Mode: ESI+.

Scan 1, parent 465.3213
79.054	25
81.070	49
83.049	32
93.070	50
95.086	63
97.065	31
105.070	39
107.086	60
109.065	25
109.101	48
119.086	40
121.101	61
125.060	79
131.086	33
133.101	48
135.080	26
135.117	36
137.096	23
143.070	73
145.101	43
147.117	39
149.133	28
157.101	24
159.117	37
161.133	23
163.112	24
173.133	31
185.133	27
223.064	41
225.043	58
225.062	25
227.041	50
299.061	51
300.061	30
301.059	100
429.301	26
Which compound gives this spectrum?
The ion is C27H45O6+. (p = 1.00). Retention 10.9 min.
Peak assignments: 429.301: C27H41O4+ (loss of 2 H2O); 185.133: C14H17+; 173.133: C13H17+; 163.112: C11H15O+; 161.133: C12H17+; 159.117: C12H15+; 157.101: C12H13+; 149.133: C11H17+; 147.117: C11H15+; 143.070: C7H11O3+; 137.096: C9H13O+; 135.117: C10H15+; 135.080: C9H11O+; 133.101: C10H13+; 131.086: C10H11+; 125.060: C7H9O2+; 121.101: C9H13+; 119.086: C9H11+; 109.101: C8H13+; 109.065: C7H9O+; 107.086: C8H11+; 105.070: C8H9+; 97.065: C6H9O+; 95.086: C7H11+; 93.070: C7H9+; 83.049: C5H7O+; 81.070: C6H9+; 79.054: C6H7+

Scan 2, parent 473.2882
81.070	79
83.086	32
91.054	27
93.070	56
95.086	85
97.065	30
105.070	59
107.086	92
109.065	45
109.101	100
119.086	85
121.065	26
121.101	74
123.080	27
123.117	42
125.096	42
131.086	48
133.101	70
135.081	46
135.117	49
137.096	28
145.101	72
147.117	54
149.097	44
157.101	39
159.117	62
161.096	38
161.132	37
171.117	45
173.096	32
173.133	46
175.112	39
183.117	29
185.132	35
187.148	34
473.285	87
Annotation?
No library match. Candidate ion formulas, none certain: C26H42NaO6+, score 0.17. Low-mass fragments fit 173.133 C13H17+, 171.117 C13H15+, 161.132 C12H17+, 159.117 C12H15+, 157.101 C12H13+, 149.097 C10H13O+, 147.117 C11H15+, 137.096 C9H13O+, 135.117 C10H15+, 135.081 C9H11O+, 133.101 C10H13+, 131.086 C10H11+, 125.096 C8H13O+, 123.117 C9H15+, 123.080 C8H11O+, 121.101 C9H13+, 121.065 C8H9O+, 119.086 C9H11+, 109.101 C8H13+, 109.065 C7H9O+, 107.086 C8H11+, 105.070 C8H9+, 97.065 C6H9O+, 95.086 C7H11+, 93.070 C7H9+, 91.054 C7H7+, 83.086 C6H11+, 81.070 C6H9+. Retention 10.9 min.

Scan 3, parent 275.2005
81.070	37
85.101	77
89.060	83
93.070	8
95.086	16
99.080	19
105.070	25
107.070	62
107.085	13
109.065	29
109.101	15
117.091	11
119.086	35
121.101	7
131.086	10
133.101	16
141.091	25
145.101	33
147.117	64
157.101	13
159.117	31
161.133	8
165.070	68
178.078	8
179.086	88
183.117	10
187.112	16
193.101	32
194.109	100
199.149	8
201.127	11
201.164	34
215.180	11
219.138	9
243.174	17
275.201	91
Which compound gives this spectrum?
C18H27O2+; most likely C18H26O2 as [M+H]+. No structure assigned. (p = 0.83). Retention 10.9 min.
Peak assignments: 275.201: C18H27O2+ (precursor); 243.174: C17H23O+ (loss of CH4O); 219.138: C14H19O2+ (loss of C4H8); 215.180: C16H23+ (loss of C2H4O2); 201.164: C15H21+ (loss of C3H6O2); 201.127: C14H17O+ (loss of C4H10O); 199.149: C15H19+ (loss of C3H8O2); 187.112: C13H15O+ (loss of C5H12O); 161.133: C12H17+; 159.117: C12H15+; 157.101: C12H13+; 147.117: C11H15+; 141.091: C8H13O2+; 133.101: C10H13+; 131.086: C10H11+; 121.101: C9H13+; 119.086: C9H11+; 117.091: C6H13O2+; 109.101: C8H13+; 109.065: C7H9O+; 107.085: C8H11+; 105.070: C8H9+; 99.080: C6H11O+; 95.086: C7H11+; 93.070: C7H9+; 85.101: C6H13+; 81.070: C6H9+

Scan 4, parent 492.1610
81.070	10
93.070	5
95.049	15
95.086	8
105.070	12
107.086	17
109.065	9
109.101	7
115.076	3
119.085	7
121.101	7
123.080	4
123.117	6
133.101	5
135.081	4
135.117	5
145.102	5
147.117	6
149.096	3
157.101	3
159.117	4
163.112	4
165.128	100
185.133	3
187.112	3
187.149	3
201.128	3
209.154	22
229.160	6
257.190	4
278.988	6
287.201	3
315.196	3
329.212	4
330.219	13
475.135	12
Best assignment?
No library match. Candidate ion formulas, none certain: C22H26N3O10+, score 0.84; C25H31ClNO5S+, score 0.13. If right, neutral C22H25N3O10, [M+H]+. Assuming C22H26N3O10+: fragment formulas: 475.135 C22H23N2O10+, 209.154 C13H21O2+, 165.128 C11H17O+, 159.117 C12H15+, 147.117 C11H15+, 135.117 C10H15+, 135.081 C9H11O+, 133.101 C10H13+, 123.117 C9H15+, 121.101 C9H13+, 119.085 C9H11+, 109.101 C8H13+, 109.065 C7H9O+, 107.086 C8H11+, 105.070 C8H9+, 95.086 C7H11+, 95.049 C6H7O+, 93.070 C7H9+, 81.070 C6H9+. Precursor loses NH3 to 475.135. Retention 11.0 min.

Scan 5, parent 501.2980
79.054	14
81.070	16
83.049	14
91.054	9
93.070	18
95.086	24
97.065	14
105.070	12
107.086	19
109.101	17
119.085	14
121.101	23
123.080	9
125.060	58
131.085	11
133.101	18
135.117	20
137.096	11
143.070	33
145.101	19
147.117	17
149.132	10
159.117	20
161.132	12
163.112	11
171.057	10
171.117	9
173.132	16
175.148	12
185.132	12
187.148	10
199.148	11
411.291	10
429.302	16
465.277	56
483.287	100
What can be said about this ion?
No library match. Candidate ion formulas, none certain: C26H46O7P+, score 0.67; C28H41N2O6+, score 0.18; C31H42NaO4+, score 0.09. If right, neutral C26H45O7P, [M+H]+. Assuming C26H46O7P+: fragment formulas: 483.287 C26H44O6P+, 465.277 C26H42O5P+, 199.148 C15H19+, 187.148 C14H19+, 185.132 C14H17+, 175.148 C13H19+, 173.132 C13H17+, 171.117 C13H15+, 163.112 C11H15O+, 161.132 C12H17+, 159.117 C12H15+, 149.132 C11H17+, 147.117 C11H15+, 143.070 C7H11O3+, 137.096 C9H13O+, 135.117 C10H15+, 133.101 C10H13+, 131.085 C10H11+, 125.060 C7H9O2+, 123.080 C8H11O+, 121.101 C9H13+, 119.085 C9H11+, 109.101 C8H13+, 107.086 C8H11+, 105.070 C8H9+, 97.065 C6H9O+, 95.086 C7H11+, 93.070 C7H9+, 91.054 C7H7+, 83.049 C5H7O+, 81.070 C6H9+, 79.054 C6H7+. Precursor loses H2O to 483.287, 2 H2O to 465.277. Retention 11.2 min.

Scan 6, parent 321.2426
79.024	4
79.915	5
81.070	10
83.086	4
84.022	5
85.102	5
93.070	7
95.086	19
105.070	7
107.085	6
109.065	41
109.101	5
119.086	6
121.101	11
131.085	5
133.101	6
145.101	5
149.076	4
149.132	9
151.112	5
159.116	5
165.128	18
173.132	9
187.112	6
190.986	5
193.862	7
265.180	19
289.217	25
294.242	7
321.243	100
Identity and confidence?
C20H33O3+; most likely C20H32O3 as [M+H]+. No structure assigned. (p = 0.77). Retention 11.3 min.
Peak assignments: 321.243: C20H33O3+ (precursor); 289.217: C19H29O2+ (loss of CH4O); 265.180: C16H25O3+ (loss of C4H8); 173.132: C13H17+; 165.128: C11H17O+; 159.116: C12H15+; 151.112: C10H15O+; 149.132: C11H17+; 133.101: C10H13+; 131.085: C10H11+; 121.101: C9H13+; 119.086: C9H11+; 109.101: C8H13+; 109.065: C7H9O+; 107.085: C8H11+; 105.070: C8H9+; 95.086: C7H11+; 93.070: C7H9+; 85.102: C6H13+; 83.086: C6H11+; 81.070: C6H9+

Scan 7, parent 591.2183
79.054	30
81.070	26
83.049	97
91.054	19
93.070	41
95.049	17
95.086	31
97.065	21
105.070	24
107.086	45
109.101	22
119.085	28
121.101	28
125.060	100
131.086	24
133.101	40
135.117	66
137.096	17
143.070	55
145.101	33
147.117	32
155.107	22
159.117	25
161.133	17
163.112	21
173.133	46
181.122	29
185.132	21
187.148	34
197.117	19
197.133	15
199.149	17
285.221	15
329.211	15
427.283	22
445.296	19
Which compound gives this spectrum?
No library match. Candidate ion formulas, none certain: C28H35N2O12+, score 0.42; C40H31O5+, score 0.22; C31H36NaO10+, score 0.10. Low-mass fragments fit 173.133 C13H17+, 163.112 C11H15O+, 161.133 C12H17+, 159.117 C12H15+, 155.107 C9H15O2+, 147.117 C11H15+, 143.070 C7H11O3+, 137.096 C9H13O+, 135.117 C10H15+, 133.101 C10H13+, 131.086 C10H11+, 125.060 C7H9O2+, 121.101 C9H13+, 119.085 C9H11+, 109.101 C8H13+, 107.086 C8H11+, 105.070 C8H9+, 97.065 C6H9O+, 95.086 C7H11+, 95.049 C6H7O+, 93.070 C7H9+, 91.054 C7H7+, 83.049 C5H7O+, 81.070 C6H9+, 79.054 C6H7+. Retention 11.3 min.

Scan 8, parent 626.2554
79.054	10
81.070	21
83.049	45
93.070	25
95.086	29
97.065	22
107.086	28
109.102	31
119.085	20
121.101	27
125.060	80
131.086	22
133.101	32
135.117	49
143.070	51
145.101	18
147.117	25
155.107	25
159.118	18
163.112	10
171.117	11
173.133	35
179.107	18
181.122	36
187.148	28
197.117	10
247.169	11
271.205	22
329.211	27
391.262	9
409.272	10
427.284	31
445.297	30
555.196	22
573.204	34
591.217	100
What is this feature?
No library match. No confident formula. Precursor loses H2O + NH3 to 591.217. Low-mass fragments fit 173.133 C13H17+, 171.117 C13H15+, 163.112 C11H15O+, 155.107 C9H15O2+, 147.117 C11H15+, 143.070 C7H11O3+, 135.117 C10H15+, 133.101 C10H13+, 131.086 C10H11+, 125.060 C7H9O2+, 121.101 C9H13+, 119.085 C9H11+, 109.102 C8H13+, 107.086 C8H11+, 97.065 C6H9O+, 95.086 C7H11+, 93.070 C7H9+, 83.049 C5H7O+, 81.070 C6H9+, 79.054 C6H7+. Retention 11.3 min.

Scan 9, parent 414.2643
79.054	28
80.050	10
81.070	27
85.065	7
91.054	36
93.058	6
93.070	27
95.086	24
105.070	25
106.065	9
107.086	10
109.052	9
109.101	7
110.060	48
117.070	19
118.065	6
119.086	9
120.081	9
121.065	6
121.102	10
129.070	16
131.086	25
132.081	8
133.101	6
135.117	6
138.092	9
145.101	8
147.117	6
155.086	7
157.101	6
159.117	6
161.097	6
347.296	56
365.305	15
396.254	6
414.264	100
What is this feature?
Best ion formula, uncertain: C25H36NO4+. (p = 0.54). Retention 11.4 min.
Peak assignments: 414.264: C25H36NO4+ (precursor); 396.254: C25H34NO3+ (loss of H2O); 159.117: C12H15+; 157.101: C12H13+; 155.086: C12H11+; 147.117: C11H15+; 138.092: C8H12NO+; 135.117: C10H15+; 133.101: C10H13+; 132.081: C9H10N+; 131.086: C10H11+; 129.070: C10H9+; 121.102: C9H13+; 121.065: C8H9O+; 120.081: C8H10N+; 119.086: C9H11+; 118.065: C8H8N+; 117.070: C9H9+; 110.060: C6H8NO+; 109.101: C8H13+; 109.052: C6H7NO+•; 107.086: C8H11+; 106.065: C7H8N+; 105.070: C8H9+; 95.086: C7H11+; 93.070: C7H9+; 91.054: C7H7+; 85.065: C5H9O+; 81.070: C6H9+; 80.050: C5H6N+; 79.054: C6H7+

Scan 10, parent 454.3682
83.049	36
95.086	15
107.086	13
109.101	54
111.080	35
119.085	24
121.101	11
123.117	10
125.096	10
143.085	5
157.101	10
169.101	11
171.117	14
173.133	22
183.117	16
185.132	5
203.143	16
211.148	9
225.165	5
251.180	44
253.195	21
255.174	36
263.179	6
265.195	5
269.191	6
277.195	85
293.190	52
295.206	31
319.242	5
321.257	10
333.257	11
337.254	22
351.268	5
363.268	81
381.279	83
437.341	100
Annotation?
Best ion formula, uncertain: C30H48NO2+. (p = 0.60). Retention 11.6 min.
Peak assignments: 437.341: C30H45O2+ (loss of NH3); 381.279: C26H37O2+ (loss of C4H11N); 351.268: C25H35O+; 337.254: C24H33O+; 321.257: C24H33+; 295.206: C21H27O+; 269.191: C19H25O+; 265.195: C20H25+; 255.174: C18H23O+; 253.195: C19H25+; 251.180: C19H23+; 225.165: C17H21+; 211.148: C16H19+; 203.143: C14H19O+; 185.132: C14H17+; 183.117: C14H15+; 173.133: C13H17+; 171.117: C13H15+; 169.101: C13H13+; 157.101: C12H13+; 143.085: C11H11+; 125.096: C8H13O+; 123.117: C9H15+; 121.101: C9H13+; 119.085: C9H11+; 111.080: C7H11O+; 109.101: C8H13+; 107.086: C8H11+; 95.086: C7H11+; 83.049: C5H7O+

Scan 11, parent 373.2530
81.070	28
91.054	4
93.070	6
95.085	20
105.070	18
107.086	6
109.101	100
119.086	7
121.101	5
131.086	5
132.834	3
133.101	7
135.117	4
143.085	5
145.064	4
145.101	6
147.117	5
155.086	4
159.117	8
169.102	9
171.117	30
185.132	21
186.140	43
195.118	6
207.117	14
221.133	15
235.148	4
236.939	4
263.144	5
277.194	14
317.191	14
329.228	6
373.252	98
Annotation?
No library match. Candidate ion formulas, none certain: C27H33O+, score 0.90. Assuming C27H33O+: assigned ions: 317.191 C23H25O+, 277.194 C21H25+, 263.144 C19H19O+, 235.148 C18H19+, 221.133 C17H17+, 207.117 C16H15+, 195.118 C15H15+, 185.132 C14H17+, 171.117 C13H15+, 169.102 C13H13+, 159.117 C12H15+, 147.117 C11H15+, 143.085 C11H11+, 135.117 C10H15+, 133.101 C10H13+, 131.086 C10H11+, 121.101 C9H13+, 119.086 C9H11+, 109.101 C8H13+, 107.086 C8H11+, 105.070 C8H9+, 95.085 C7H11+, 93.070 C7H9+, 81.070 C6H9+. Precursor loses C4H8 to 317.191. Retention 11.7 min.

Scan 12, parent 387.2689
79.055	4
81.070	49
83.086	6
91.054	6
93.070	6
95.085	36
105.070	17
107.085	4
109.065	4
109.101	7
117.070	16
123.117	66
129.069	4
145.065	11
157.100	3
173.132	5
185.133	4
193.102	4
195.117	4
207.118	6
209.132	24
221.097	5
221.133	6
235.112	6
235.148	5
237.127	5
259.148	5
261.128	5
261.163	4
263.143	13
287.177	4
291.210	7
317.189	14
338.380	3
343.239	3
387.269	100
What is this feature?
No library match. Candidate ion formulas, none certain: C28H35O+, score 0.87. Assuming C28H35O+: main product ions: 317.189 C23H25O+, 263.143 C19H19O+, 261.163 C20H21+, 261.128 C19H17O+, 259.148 C20H19+, 237.127 C17H17O+, 235.148 C18H19+, 235.112 C17H15O+, 221.133 C17H17+, 209.132 C16H17+, 207.118 C16H15+, 195.117 C15H15+, 193.102 C15H13+, 185.133 C14H17+, 173.132 C13H17+, 157.100 C12H13+, 145.065 C10H9O+, 129.069 C10H9+, 123.117 C9H15+, 117.070 C9H9+, 109.101 C8H13+, 109.065 C7H9O+, 107.085 C8H11+, 105.070 C8H9+, 95.085 C7H11+, 93.070 C7H9+, 91.054 C7H7+, 83.086 C6H11+, 81.070 C6H9+, 79.055 C6H7+. Retention 11.9 min.

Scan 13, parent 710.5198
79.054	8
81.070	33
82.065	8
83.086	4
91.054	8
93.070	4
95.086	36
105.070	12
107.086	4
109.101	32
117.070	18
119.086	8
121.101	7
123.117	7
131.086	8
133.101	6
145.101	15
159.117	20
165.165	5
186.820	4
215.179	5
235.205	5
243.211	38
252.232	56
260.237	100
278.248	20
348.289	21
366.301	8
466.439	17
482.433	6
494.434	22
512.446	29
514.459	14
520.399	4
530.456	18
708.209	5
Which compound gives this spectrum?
A weak lead: HexCer 34:4;O3, C40H71NO9, [M+H]+. (p = 0.90). Retention 12.0 min.
Peak assignments: 530.456: C34H60NO3+; 520.399: C31H54NO5+; 512.446: C34H58NO2+; 366.301: C22H40NO3+; 348.289: C22H38NO2+; 278.248: C18H32NO+; 260.237: C18H30N+; 252.232: C16H30NO+; 243.211: C18H27+; 215.179: C16H23+; 159.117: C12H15+; 133.101: C10H13+; 131.086: C10H11+; 123.117: C9H15+; 121.101: C9H13+; 119.086: C9H11+; 117.070: C9H9+; 109.101: C8H13+; 107.086: C8H11+; 105.070: C8H9+; 95.086: C7H11+; 93.070: C7H9+; 91.054: C7H7+; 82.065: C5H8N+; 81.070: C6H9+; 79.054: C6H7+

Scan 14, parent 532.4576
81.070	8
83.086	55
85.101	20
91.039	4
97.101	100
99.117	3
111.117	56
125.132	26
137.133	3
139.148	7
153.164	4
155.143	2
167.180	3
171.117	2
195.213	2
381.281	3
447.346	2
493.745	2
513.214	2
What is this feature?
Best ion formula, uncertain: C30H62NO6+. (p = 0.78). Retention 12.5 min.
Peak assignments: 153.164: C11H21+; 139.148: C10H19+; 125.132: C9H17+; 111.117: C8H15+; 97.101: C7H13+; 85.101: C6H13+; 83.086: C6H11+; 81.070: C6H9+

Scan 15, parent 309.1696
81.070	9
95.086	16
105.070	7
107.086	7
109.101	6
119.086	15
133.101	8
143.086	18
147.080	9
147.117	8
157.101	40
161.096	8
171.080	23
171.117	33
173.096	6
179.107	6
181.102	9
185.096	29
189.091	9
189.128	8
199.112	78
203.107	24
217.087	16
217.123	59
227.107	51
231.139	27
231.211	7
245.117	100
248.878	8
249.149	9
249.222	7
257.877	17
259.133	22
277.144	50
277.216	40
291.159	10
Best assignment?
C17H25O5+; most likely C17H24O5 as [M+H]+. No structure assigned. (p = 0.77). Retention 13.1 min.
Peak assignments: 291.159: C17H23O4+ (loss of H2O); 277.144: C16H21O4+ (loss of CH4O); 259.133: C16H19O3+ (loss of CH6O2); 249.149: C15H21O3+ (loss of C2H4O2); 245.117: C15H17O3+ (loss of C2H8O2); 231.139: C15H19O2+ (loss of C2H6O3); 227.107: C15H15O2+ (loss of C2H10O3); 217.123: C14H17O2+ (loss of C3H8O3); 203.107: C13H15O2+; 199.112: C14H15O+; 189.128: C13H17O+; 189.091: C12H13O2+; 181.102: C14H13+; 179.107: C11H15O2+; 173.096: C12H13O+; 171.117: C13H15+; 161.096: C11H13O+; 157.101: C12H13+; 147.117: C11H15+; 147.080: C10H11O+; 143.086: C11H11+; 133.101: C10H13+; 119.086: C9H11+; 109.101: C8H13+; 107.086: C8H11+; 105.070: C8H9+; 95.086: C7H11+; 81.070: C6H9+

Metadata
Source given for the study: environmental samples
Instrument: Q Exactive
Preparation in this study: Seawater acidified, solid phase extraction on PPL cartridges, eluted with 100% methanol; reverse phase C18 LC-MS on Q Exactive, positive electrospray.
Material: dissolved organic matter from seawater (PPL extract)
Extract: solid phase extraction (PPL), methanol
Method: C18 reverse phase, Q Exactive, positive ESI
Project: Lab ETNP 2017 and 2018
Accession: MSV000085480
